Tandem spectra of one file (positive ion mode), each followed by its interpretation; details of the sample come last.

{"id": 1, "pepmass": 361.2078, "peak_list": [[361.2071,999,"C15H29N4O6+ (precursor)"],[86.0599,828,"C4H8NO+"],[131.0814,819],[127.1114,611,"C8H15O+"],[298.1558,431],[114.0548,429,"C5H8NO2+"],[113.0706,346,"C5H9N2O+"],[72.0802,342,"C4H10N+"],[89.1071,182,"C4H13N2+"],[191.0661,177,"C6H11N2O5+ (C9H18N2O lost)"],[70.0648,167,"C4H8N+"],[257.1849,147,"C13H25N2O3+ (C2H4N2O3 lost)"],[247.1763,136,"C10H23N4O3+ (C5H6O3 lost)"],[334.2082,121]]}
Ion formula probably C15H29N4O6+. This spectrum alone may not be enough to confirm it. Retention time: 5.2 min.
Candidates for C15H28N4O6 [M+H]+, with the chance of each: Ile-Gln-Thr, CCC(C)C(N)C(=O)NC(CCC(N)=O)C(=O)NC(C(=O)O)C(C)O: 0.17 | Leu-Gln-Thr, CC(C)CC(N)C(=O)NC(CCC(N)=O)C(=O)NC(C(=O)O)C(C)O: 0.05 | none of these: 0.78

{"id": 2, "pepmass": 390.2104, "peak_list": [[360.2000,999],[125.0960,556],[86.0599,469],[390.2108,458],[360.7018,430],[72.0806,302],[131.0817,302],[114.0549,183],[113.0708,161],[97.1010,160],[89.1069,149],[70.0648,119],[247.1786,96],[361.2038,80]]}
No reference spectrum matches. No formula scored well. Losses from the precursor: CH2O to 360.2000. Fragments with one fitting formula: 114.0549 C5H8NO2+, 113.0708 C5H9N2O+, 97.1010 C7H13+, 89.1069 C4H13N2+, 86.0599 C4H8NO+, 72.0806 C4H10N+, 70.0648 C4H8N+. Retention time: 5.2 min.

{"id": 3, "pepmass": 751.3831, "peak_list": [[751.3817,999,"C30H55N8O14+ (precursor)"],[159.0769,183,"C6H11N2O3+"],[233.1610,171,"C9H21N4O3+"],[320.1928,157,"C12H26N5O5+"],[72.0805,112,"C4H10N+"],[89.1073,77,"C4H13N2+"],[131.0812,74],[272.0881,64],[451.2153,63],[184.1438,46,"C9H18N3O+"],[216.1330,35,"C9H18N3O3+"],[301.1762,33],[191.0672,31],[609.2838,30]]}
Ion C30H55N8O14+, likely [M+H]+ of C30H54N8O14; structure open. Retention time: 5.2 min.

{"id": 4, "pepmass": 361.2080, "peak_list": [[361.2077,999,"C15H29N4O6+ (precursor)"],[86.0601,863,"C4H8NO+"],[131.0816,799],[127.1118,490,"C8H15O+"],[72.0805,478,"C4H10N+"],[298.1552,382],[114.0549,369,"C5H8NO2+"],[113.0705,259,"C5H9N2O+"],[89.1072,245,"C4H13N2+"],[70.0650,174,"C4H8N+"],[191.0670,151,"C6H11N2O5+ (C9H18N2O lost)"],[257.1856,129,"C13H25N2O3+ (C2H4N2O3 lost)"],[289.1497,113,"C11H21N4O5+ (C4H8O lost)"],[247.1775,109]]}
Ion formula probably C15H29N4O6+. This spectrum alone may not be enough to confirm it. Retention time: 5.2 min.
Candidates for C15H28N4O6 [M+H]+, with the chance of each: Ile-Gln-Thr, CCC(C)C(N)C(=O)NC(CCC(N)=O)C(=O)NC(C(=O)O)C(C)O: 0.15 | Leu-Gln-Thr, CC(C)CC(N)C(=O)NC(CCC(N)=O)C(=O)NC(C(=O)O)C(C)O: 0.05 | none of these: 0.80

{"id": 5, "pepmass": 751.3832, "peak_list": [[751.3811,999,"C30H55N8O14+ (precursor)"],[233.1606,195,"C9H21N4O3+"],[159.0765,185,"C6H11N2O3+"],[320.1932,163,"C12H26N5O5+"],[72.0803,113,"C4H10N+"],[131.0812,89],[89.1076,85,"C4H13N2+"],[451.2156,66],[272.0880,54],[86.0592,42,"C4H8NO+"],[184.1449,41,"C9H18N3O+"],[117.0660,38,"C4H9N2O2+"],[609.2842,35],[191.0661,33]]}
Ion C30H55N8O14+, likely [M+H]+ of C30H54N8O14; structure open. Retention time: 5.2 min.

{"id": 6, "pepmass": 355.1857, "peak_list": [[355.1836,999,"C15H28N2NaO6+ (precursor)"],[131.0819,131],[86.0596,117,"C4H8NO+"],[72.0814,87,"C4H10N+"],[114.0544,68,"C5H8NO2+"],[89.1068,49,"C4H13N2+"]]}
Ion formula probably C15H28N2NaO6+. Another ion of the same compound would help confirm this. Retention time: 5.4 min.

{"id": 7, "pepmass": 355.1861, "peak_list": [[355.1841,999,"C15H28N2NaO6+ (precursor)"],[86.0599,124,"C4H8NO+"],[72.0799,107,"C4H10N+"],[131.0818,103],[114.0557,54,"C5H8NO2+"],[125.0956,45,"C8H13O+"]]}
Ion C15H28N2NaO6+, likely [M+Na]+ of C15H28N2O6; structure open. Another ion of the same compound would help confirm this. Retention time: 5.5 min.

{"id": 8, "pepmass": 751.3825, "peak_list": [[751.3822,999,"C30H55N8O14+ (precursor)"],[159.0765,187,"C6H11N2O3+"],[233.1607,158,"C9H21N4O3+"],[320.1932,146,"C12H26N5O5+"],[72.0803,93,"C4H10N+"],[131.0819,77],[89.1068,63,"C4H13N2+"],[451.2146,59],[609.2837,38],[184.1441,38,"C9H18N3O+"],[272.0880,37],[191.0665,31],[302.1818,27,"C12H24N5O4+"],[301.1771,27]]}
Ion C30H55N8O14+, likely [M+H]+ of C30H54N8O14; structure open. Retention time: 5.5 min.

{"id": 9, "pepmass": 751.3837, "peak_list": [[751.3809,999,"C30H55N8O14+ (precursor)"],[159.0763,182,"C6H11N2O3+"],[233.1608,168,"C9H21N4O3+"],[131.0819,102],[320.1945,93],[72.0803,88,"C4H10N+"],[89.1069,61,"C4H13N2+"],[451.2118,57],[113.0703,49,"C5H9N2O+"],[184.1436,47,"C9H18N3O+"],[219.0627,45],[272.0867,45],[216.1329,43,"C9H18N3O3+"],[117.0647,39,"C4H9N2O2+"]]}
Ion C30H55N8O14+, likely [M+H]+ of C30H54N8O14; structure open. Retention time: 5.5 min.

{"id": 10, "pepmass": 346.0375, "peak_list": [[254.0274,999,"C14H8NO2S+ (C2H4O4 lost)"],[346.0391,744,"C16H12NO6S+ (precursor)"],[282.0224,725,"C15H8NO3S+ (CH2O2 + H2O lost)"],[310.0167,299],[328.0284,261,"C16H10NO5S+ (H2O lost)"],[226.0324,171],[255.0311,166],[283.0255,147],[256.0423,87,"C14H10NO2S+ (C2H2O4 lost)"]]}
Ion C16H12NO6S+, likely [M+H]+ of C16H11NO6S; structure open. Retention time: 5.6 min.

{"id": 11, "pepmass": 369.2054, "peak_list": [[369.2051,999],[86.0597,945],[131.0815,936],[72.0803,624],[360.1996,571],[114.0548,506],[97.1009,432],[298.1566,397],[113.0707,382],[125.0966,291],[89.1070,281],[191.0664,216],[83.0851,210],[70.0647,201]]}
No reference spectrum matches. No formula scored well. Fragments with one fitting formula: 114.0548 C5H8NO2+, 113.0707 C5H9N2O+, 97.1009 C7H13+, 89.1070 C4H13N2+, 86.0597 C4H8NO+, 83.0851 C6H11+, 72.0803 C4H10N+, 70.0647 C4H8N+. Possible markers: 70.0647 (proline immonium). Retention time: 5.7 min.

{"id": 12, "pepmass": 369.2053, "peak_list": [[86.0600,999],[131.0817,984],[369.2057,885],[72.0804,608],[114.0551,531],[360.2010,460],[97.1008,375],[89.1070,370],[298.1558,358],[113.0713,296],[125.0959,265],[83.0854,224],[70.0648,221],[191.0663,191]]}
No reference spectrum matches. No formula scored well. Fragments with one fitting formula: 114.0551 C5H8NO2+, 113.0713 C5H9N2O+, 97.1008 C7H13+, 89.1070 C4H13N2+, 86.0600 C4H8NO+, 83.0854 C6H11+, 72.0804 C4H10N+, 70.0648 C4H8N+. Possible markers: 70.0648 (proline immonium). Retention time: 5.7 min.

{"id": 13, "pepmass": 272.1489, "peak_list": [[156.1021,999,"C8H14NO2+ (C5H8O3 lost)"],[272.1491,892,"C13H22NO5+ (precursor)"],[84.0807,708,"C5H10N+ (C8H12O5 lost)"],[226.1442,371,"C12H20NO3+ (CH2O2 lost)"],[210.1860,298],[71.0489,209,"C4H7O+"],[130.0868,103,"C6H12NO2+ (C7H10O3 lost)"],[157.1048,72],[147.1138,44],[227.1477,40]]}
Ion C13H22NO5+, likely [M+H]+ of C13H21NO5; structure open. Retention time: 5.7 min.

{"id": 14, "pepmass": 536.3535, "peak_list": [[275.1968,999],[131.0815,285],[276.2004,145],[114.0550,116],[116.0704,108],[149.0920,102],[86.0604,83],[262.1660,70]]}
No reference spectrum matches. No formula scored well. Fragments with one fitting formula: 116.0704 C5H10NO2+, 114.0550 C5H8NO2+, 86.0604 C4H8NO+. Retention time: 5.8 min.

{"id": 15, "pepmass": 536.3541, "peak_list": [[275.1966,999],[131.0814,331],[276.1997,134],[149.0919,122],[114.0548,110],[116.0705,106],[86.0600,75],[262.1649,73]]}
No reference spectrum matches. No formula scored well. Fragments with one fitting formula: 116.0705 C5H10NO2+, 114.0548 C5H8NO2+, 86.0600 C4H8NO+. Retention time: 5.8 min.

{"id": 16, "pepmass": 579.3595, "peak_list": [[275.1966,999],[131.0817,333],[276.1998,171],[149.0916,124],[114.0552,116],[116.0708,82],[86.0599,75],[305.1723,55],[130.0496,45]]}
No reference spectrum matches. No formula scored well. Fragments with one fitting formula: 116.0708 C5H10NO2+, 114.0552 C5H8NO2+, 86.0599 C4H8NO+. Retention time: 5.8 min.

{"id": 17, "pepmass": 607.3908, "peak_list": [[333.2022,999,"C15H29N2O6+"],[131.0815,458],[275.1963,383,"C13H27N2O4+"],[125.0954,197,"C8H13O+"],[114.0543,172,"C5H8NO2+"],[273.1814,171,"C13H25N2O4+"],[116.0710,148,"C5H10NO2+"],[86.0596,132,"C4H8NO+"],[334.2042,119],[149.0921,107,"C5H13N2O3+"],[70.0646,50,"C4H8N+"]]}
Ion formula probably C28H55N4O10+. Retention time: 5.9 min.

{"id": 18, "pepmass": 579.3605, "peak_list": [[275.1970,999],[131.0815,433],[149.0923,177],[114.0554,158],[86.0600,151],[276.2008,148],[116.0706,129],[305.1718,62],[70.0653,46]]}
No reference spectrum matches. No formula scored well. Fragments with one fitting formula: 116.0706 C5H10NO2+, 114.0554 C5H8NO2+, 86.0600 C4H8NO+. Retention time: 5.9 min.

{"id": 19, "pepmass": 545.3047, "peak_list": [[275.1966,999],[284.1472,628],[131.0816,292],[149.0926,101],[116.0711,97,"C5H10NO2+"],[114.0549,97,"C5H8NO2+"],[285.1511,94],[86.0603,57,"C4H8NO+"]]}
Ion formula probably C24H46N2NaO10+. Another ion of the same compound would help confirm this. Retention time: 5.9 min.

{"id": 20, "pepmass": 305.1706, "peak_list": [[130.0497,999,"C5H8NO3+ (C8H17NO3 lost)"],[86.0599,651,"C4H8NO+"],[112.0395,450,"C5H6NO2+ (C8H19NO4 lost)"],[163.0712,437,"C5H11N2O4+ (C8H14O2 lost)"],[101.0714,325,"C4H9N2O+"],[305.1721,255,"C13H25N2O6+ (precursor)"],[287.1602,209,"C13H23N2O5+ (H2O lost)"],[225.1607,111,"C12H21N2O2+ (CH4O4 lost)"],[243.1702,107,"C12H23N2O3+ (CH2O3 lost)"],[97.1010,104,"C7H13+"],[125.0963,99,"C8H13O+ (C5H12N2O5 lost)"],[131.0529,69],[119.0820,68,"C4H11N2O2+ (C9H14O4 lost)"],[81.0696,44,"C6H9+"]]}
Ion C13H25N2O6+, likely [M+H]+ of C13H24N2O6; structure open. Retention time: 6.0 min.

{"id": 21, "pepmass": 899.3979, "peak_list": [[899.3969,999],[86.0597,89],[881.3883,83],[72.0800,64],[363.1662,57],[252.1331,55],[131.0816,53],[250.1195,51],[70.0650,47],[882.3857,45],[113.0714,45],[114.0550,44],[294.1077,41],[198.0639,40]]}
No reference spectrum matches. No formula scored well. Losses from the precursor: H2O to 881.3883. Fragments with one fitting formula: 114.0550 C5H8NO2+, 113.0714 C5H9N2O+, 86.0597 C4H8NO+, 72.0800 C4H10N+, 70.0650 C4H8N+. Possible markers: 70.0650 (proline immonium). Retention time: 6.1 min.

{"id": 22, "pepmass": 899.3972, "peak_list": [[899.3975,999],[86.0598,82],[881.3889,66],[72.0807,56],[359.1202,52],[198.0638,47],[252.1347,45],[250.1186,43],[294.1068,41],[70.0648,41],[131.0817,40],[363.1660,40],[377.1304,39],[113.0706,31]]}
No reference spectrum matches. No formula scored well. Losses from the precursor: H2O to 881.3889. Fragments with one fitting formula: 113.0706 C5H9N2O+, 86.0598 C4H8NO+, 72.0807 C4H10N+, 70.0648 C4H8N+. Possible markers: 70.0648 (proline immonium). Retention time: 6.1 min.

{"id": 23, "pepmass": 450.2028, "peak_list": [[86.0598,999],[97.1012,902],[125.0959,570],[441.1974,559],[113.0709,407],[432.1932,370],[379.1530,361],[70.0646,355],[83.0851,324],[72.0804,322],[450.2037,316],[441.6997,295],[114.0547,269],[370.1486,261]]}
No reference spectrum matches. Candidate ion formulas, none certain: C25H28N3O5+ 0.27. Losses from the precursor: H2O to 432.1932. Fragments with one fitting formula: 114.0547 C5H8NO2+, 113.0709 C5H9N2O+, 97.1012 C7H13+, 86.0598 C4H8NO+, 83.0851 C6H11+, 72.0804 C4H10N+, 70.0646 C4H8N+. Possible markers: 70.0646 (proline immonium). Retention time: 6.3 min.

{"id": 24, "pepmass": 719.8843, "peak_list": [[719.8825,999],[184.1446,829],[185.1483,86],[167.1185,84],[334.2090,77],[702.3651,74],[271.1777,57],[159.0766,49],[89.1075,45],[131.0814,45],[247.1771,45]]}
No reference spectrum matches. No formula scored well. Fragments with one fitting formula: 167.1185 C9H15N2O+, 89.1075 C4H13N2+. Retention time: 6.3 min.

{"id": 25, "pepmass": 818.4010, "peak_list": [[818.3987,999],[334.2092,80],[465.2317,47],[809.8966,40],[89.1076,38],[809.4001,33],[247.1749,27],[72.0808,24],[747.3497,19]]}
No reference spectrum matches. No formula scored well. Fragments with one fitting formula: 89.1076 C4H13N2+, 72.0808 C4H10N+. Retention time: 6.7 min.

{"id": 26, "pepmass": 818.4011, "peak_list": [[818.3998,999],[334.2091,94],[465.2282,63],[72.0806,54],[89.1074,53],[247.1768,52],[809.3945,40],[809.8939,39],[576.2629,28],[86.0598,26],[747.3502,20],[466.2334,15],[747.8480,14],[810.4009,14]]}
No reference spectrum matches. No formula scored well. Fragments with one fitting formula: 89.1074 C4H13N2+, 86.0598 C4H8NO+, 72.0806 C4H10N+. Retention time: 6.8 min.

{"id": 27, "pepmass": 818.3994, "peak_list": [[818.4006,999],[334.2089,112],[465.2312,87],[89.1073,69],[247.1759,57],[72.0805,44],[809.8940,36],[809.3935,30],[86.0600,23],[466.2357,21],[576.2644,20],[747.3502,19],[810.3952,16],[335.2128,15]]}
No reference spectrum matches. No formula scored well. Fragments with one fitting formula: 89.1073 C4H13N2+, 86.0600 C4H8NO+, 72.0805 C4H10N+. Retention time: 6.8 min.

{"id": 28, "pepmass": 569.3036, "peak_list": [[296.1473,999],[152.0321,203,"C5H7NNaO3+"],[297.1506,144]]}
Ion formula probably C26H46N2NaO10+. Another ion of the same compound would help confirm this. Retention time: 6.8 min.

{"id": 29, "pepmass": 569.3046, "peak_list": [[296.1470,999],[152.0319,143,"C5H7NNaO3+"],[297.1507,131]]}
Ion formula probably C26H46N2NaO10+. Another ion of the same compound would help confirm this. Retention time: 6.8 min.

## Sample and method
Organism or sample type: Burkholderia cenocepacia
Acquired on: impact II
Strain: K56-2
Method: positive mode, impact II
Medium: M9 minimal medium
Genotype: hmgA mutant (pyomelanin-producing)
Project: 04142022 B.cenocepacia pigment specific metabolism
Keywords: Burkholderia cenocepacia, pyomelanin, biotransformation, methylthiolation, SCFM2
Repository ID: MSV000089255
